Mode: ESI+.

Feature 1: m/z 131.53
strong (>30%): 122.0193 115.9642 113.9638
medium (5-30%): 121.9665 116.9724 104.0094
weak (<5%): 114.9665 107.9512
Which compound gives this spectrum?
Reads as inorganic or metal-containing ion. RT 278 s.

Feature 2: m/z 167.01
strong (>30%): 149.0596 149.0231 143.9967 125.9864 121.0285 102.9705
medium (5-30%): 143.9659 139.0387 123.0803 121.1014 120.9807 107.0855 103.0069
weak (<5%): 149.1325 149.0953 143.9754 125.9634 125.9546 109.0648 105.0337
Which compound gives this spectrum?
No confident formula. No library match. RT 279 s.

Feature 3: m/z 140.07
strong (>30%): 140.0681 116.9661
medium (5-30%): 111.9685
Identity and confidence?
Reads as inorganic or metal-containing ion. RT 279 s.

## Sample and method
Mass spectrometer: qExactive
Study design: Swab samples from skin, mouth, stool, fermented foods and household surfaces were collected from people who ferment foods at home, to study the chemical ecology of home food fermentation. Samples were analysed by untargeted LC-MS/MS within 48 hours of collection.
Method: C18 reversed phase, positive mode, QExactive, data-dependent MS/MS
Run type: blank
Study: Fermentation Festival Samples GNPS
Keywords: Fermentation
